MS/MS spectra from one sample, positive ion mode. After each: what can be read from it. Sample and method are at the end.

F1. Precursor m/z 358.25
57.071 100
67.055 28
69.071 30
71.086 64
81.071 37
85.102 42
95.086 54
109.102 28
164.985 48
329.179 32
Fragments with one fitting formula: 109.102 C8H13+, 95.086 C7H11+. It comes off at 7.4 min.

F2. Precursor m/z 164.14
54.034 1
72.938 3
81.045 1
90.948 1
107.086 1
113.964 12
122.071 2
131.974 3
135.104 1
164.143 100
No annotation. It comes off at 8.3 min.

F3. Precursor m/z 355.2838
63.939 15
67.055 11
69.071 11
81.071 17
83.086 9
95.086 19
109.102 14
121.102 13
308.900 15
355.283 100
Fragments with one fitting formula: 109.102 C8H13+, 95.086 C7H11+, 83.086 C6H11+, 81.071 C6H9+, 69.071 C5H9+, 67.055 C5H7+. It comes off at 7.0 min.

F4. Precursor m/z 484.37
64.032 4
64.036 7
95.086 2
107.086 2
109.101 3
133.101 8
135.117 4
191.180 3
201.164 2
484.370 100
Fragments with one fitting formula: 135.117 C10H15+, 133.101 C10H13+, 109.101 C8H13+, 107.086 C8H11+, 95.086 C7H11+. It comes off at 8.4 min.

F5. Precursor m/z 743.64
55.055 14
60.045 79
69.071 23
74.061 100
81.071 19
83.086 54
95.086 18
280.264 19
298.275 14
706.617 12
Fragments with one fitting formula: 95.086 C7H11+, 83.086 C6H11+, 81.071 C6H9+, 74.061 C3H8NO+. It comes off at 8.1 min.

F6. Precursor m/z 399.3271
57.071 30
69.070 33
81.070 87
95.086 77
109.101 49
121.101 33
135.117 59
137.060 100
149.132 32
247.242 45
Fragments with one fitting formula: 149.132 C11H17+, 135.117 C10H15+, 109.101 C8H13+, 95.086 C7H11+, 81.070 C6H9+, 69.070 C5H9+, 57.071 C4H9+. It comes off at 8.3 min.

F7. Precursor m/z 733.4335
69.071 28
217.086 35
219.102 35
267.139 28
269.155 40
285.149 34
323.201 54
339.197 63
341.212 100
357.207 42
Fragments with one fitting formula: 69.071 C5H9+. It comes off at 7.0 min.

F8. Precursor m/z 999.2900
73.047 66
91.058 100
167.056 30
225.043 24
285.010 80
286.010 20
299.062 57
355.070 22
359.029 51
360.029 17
Likely siloxane background ion. It comes off at 8.4 min.

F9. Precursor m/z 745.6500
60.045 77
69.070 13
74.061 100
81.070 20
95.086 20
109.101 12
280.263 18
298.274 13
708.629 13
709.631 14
Fragments with one fitting formula: 109.101 C8H13+, 95.086 C7H11+, 81.070 C6H9+, 74.061 C3H8NO+, 69.070 C5H9+, 60.045 C2H6NO+. It comes off at 8.2 min.

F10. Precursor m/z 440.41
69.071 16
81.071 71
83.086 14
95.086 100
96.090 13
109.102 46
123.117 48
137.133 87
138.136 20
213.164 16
Fragments with one fitting formula: 137.133 C10H17+, 123.117 C9H15+, 109.102 C8H13+, 95.086 C7H11+, 83.086 C6H11+, 81.071 C6H9+. It comes off at 6.8 min.

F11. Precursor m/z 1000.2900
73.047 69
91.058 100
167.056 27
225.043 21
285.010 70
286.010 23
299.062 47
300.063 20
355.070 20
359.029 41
Likely siloxane background ion. It comes off at 8.4 min.

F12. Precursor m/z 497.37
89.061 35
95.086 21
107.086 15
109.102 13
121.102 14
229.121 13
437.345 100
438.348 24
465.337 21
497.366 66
Fragments with one fitting formula: 109.102 C8H13+. It comes off at 8.1 min.

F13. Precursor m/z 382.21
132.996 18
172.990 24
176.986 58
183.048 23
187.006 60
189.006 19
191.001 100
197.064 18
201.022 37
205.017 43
Likely calcium adduct ion: CaC13H34N4O6+. It comes off at 7.8 min.

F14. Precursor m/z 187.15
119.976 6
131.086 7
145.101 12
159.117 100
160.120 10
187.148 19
Fragments with one fitting formula: 159.117 C12H15+, 145.101 C11H13+, 131.086 C10H11+. It comes off at 7.2 min.

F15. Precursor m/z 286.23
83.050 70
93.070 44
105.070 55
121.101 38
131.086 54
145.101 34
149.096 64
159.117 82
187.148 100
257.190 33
Fragments with one fitting formula: 105.070 C8H9+, 93.070 C7H9+, 83.050 C5H7O+. It comes off at 6.9 min.

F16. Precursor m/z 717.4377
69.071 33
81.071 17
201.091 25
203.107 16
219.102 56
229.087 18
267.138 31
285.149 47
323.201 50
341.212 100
Fragments with one fitting formula: 81.071 C6H9+, 69.071 C5H9+. It comes off at 7.4 min.

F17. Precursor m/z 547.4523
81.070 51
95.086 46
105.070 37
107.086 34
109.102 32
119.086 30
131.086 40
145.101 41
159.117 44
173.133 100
Fragments with one fitting formula: 173.133 C13H17+, 159.117 C12H15+, 145.101 C11H13+, 131.086 C10H11+, 119.086 C9H11+, 109.102 C8H13+, 107.086 C8H11+, 105.070 C8H9+, 95.086 C7H11+, 81.070 C6H9+. It comes off at 7.1 min.

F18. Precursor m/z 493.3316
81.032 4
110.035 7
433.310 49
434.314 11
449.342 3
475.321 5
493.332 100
Fragments with one fitting formula: 110.035 C4H4N3O+. It comes off at 7.7 min.

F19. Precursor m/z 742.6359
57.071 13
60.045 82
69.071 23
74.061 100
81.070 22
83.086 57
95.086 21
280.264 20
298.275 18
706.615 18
Fragments with one fitting formula: 95.086 C7H11+, 83.086 C6H11+, 81.070 C6H9+, 74.061 C3H8NO+, 69.071 C5H9+, 60.045 C2H6NO+, 57.071 C4H9+. It comes off at 8.1 min.

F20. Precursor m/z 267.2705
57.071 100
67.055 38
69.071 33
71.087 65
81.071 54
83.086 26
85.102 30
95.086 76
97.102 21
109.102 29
Unknown. It comes off at 8.1 min.

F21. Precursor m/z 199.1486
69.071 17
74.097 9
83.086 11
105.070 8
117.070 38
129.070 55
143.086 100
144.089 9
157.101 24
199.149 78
Fragments with one fitting formula: 157.101 C12H13+, 143.086 C11H11+, 129.070 C10H9+, 117.070 C9H9+, 105.070 C8H9+, 69.071 C5H9+. It comes off at 7.2 min.

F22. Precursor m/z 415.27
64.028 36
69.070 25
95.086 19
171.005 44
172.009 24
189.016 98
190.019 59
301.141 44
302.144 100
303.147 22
Fragments with one fitting formula: 95.086 C7H11+, 69.070 C5H9+. It comes off at 8.3 min.

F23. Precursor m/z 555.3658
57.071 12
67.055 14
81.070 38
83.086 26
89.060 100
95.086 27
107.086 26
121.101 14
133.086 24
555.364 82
Fragments with one fitting formula: 133.086 C6H13O3+, 107.086 C8H11+, 95.086 C7H11+, 89.060 C4H9O2+, 83.086 C6H11+, 81.070 C6H9+, 67.055 C5H7+, 57.071 C4H9+. Commonly read as 133.086 (polyethylene glycol unit), 89.060 (polyethylene glycol unit), though other structures fit. It comes off at 8.4 min.

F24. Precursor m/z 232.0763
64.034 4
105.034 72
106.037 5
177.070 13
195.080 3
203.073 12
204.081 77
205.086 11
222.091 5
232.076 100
No confident match or formula. It comes off at 7.2 min.

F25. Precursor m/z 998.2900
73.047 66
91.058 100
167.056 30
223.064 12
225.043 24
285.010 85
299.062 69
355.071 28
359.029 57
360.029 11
Likely siloxane background ion. It comes off at 8.4 min.

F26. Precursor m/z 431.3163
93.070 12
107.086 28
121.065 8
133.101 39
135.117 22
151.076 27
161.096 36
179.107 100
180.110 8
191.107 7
Fragments with one fitting formula: 135.117 C10H15+, 133.101 C10H13+, 121.065 C8H9O+, 107.086 C8H11+, 93.070 C7H9+. It comes off at 7.9 min.

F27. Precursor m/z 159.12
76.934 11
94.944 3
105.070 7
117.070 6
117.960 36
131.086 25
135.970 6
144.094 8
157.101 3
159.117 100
No annotation. It comes off at 7.1 min.

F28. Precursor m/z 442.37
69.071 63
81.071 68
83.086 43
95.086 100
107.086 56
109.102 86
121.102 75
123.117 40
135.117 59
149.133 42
Fragments with one fitting formula: 149.133 C11H17+, 135.117 C10H15+, 123.117 C9H15+, 109.102 C8H13+, 107.086 C8H11+, 95.086 C7H11+, 83.086 C6H11+, 81.071 C6H9+, 69.071 C5H9+. It comes off at 8.0 min.

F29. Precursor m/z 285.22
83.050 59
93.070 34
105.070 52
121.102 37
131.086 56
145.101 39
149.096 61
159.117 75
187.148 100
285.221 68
Fragments with one fitting formula: 159.117 C12H15+, 149.096 C10H13O+, 145.101 C11H13+, 131.086 C10H11+, 105.070 C8H9+, 93.070 C7H9+, 83.050 C5H7O+. It comes off at 6.9 min.

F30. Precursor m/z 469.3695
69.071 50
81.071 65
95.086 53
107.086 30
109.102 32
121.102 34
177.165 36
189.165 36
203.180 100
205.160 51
Fragments with one fitting formula: 109.102 C8H13+, 107.086 C8H11+, 95.086 C7H11+. It comes off at 7.4 min.

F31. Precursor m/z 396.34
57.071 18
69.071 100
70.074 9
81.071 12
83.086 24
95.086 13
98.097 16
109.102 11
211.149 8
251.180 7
Fragments with one fitting formula: 109.102 C8H13+, 98.097 C6H12N+, 95.086 C7H11+, 83.086 C6H11+, 81.071 C6H9+. It comes off at 8.2 min.

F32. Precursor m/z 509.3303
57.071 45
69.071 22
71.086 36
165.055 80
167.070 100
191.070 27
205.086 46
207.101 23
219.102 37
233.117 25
Fragments with one fitting formula: 71.086 C5H11+, 69.071 C5H9+, 57.071 C4H9+. It comes off at 8.1 min.

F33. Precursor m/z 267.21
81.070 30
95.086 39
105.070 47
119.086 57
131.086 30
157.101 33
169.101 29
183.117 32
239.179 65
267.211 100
Fragments with one fitting formula: 169.101 C13H13+, 157.101 C12H13+, 131.086 C10H11+, 119.086 C9H11+, 105.070 C8H9+, 95.086 C7H11+, 81.070 C6H9+. It comes off at 7.1 min.

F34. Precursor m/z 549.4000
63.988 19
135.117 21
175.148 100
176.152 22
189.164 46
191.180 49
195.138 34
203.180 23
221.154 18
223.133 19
Best ion formula, uncertain: C32H54NO6+. What was isolated is the M+1 isotope of that ion. It comes off at 7.0 min.

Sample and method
Sample origin: Euphorbiaceae
MS platform: Q-Exactive Plus
Preparation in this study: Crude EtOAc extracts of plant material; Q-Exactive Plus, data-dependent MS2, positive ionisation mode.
Run details: material: plant crude extract; method: Q-Exactive Plus, ddMS2, positive mode; extract: ethyl acetate; setting: New Caledonia
Study: New Caledonian Euphorbiaceae part1
Tags: euphorbiaceae, new-caledonia
